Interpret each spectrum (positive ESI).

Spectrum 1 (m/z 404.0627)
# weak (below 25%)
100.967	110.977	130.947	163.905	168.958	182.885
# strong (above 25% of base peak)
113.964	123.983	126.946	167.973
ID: Likely inorganic or metal-containing ion. Confidence 0.65. Eluted at 984 s.

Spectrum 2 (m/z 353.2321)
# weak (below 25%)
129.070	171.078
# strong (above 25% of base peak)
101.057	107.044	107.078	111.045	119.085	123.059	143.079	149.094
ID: Tentative composition C20H33O5+. Much of the strong signal is not assigned to this ion. Eluted at 994 s.

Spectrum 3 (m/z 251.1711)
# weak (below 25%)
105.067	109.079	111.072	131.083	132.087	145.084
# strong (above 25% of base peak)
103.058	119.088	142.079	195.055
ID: No confident formula. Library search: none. Eluted at 990 s.

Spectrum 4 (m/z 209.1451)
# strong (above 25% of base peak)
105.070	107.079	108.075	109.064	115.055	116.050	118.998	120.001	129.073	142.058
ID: No confident formula. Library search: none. Eluted at 988 s.

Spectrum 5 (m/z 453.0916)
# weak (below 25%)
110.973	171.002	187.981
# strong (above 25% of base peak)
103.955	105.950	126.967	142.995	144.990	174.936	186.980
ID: Likely inorganic or metal-containing ion. Confidence 0.65. Eluted at 981 s.

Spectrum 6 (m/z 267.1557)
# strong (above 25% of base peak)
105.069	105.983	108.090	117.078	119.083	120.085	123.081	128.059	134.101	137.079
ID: No confident formula. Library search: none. Eluted at 1002 s.

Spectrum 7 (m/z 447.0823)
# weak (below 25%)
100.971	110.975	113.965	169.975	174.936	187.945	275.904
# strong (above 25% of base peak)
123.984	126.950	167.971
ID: Likely inorganic or metal-containing ion. Confidence 0.80. Eluted at 983 s.

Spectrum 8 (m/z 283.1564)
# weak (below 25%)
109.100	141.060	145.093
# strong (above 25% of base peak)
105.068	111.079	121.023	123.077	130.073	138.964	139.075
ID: No confident formula. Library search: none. Eluted at 1003 s.

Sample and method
Listed for the study as a whole: rat, mouse
Mass spectrometer: 6530 QTOF/MS
Preparation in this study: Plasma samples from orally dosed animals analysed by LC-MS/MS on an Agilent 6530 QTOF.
Material: plasma
Time: 4 h
Study: sildenafil oral dosing in vivo data at rat, mouse
Accession: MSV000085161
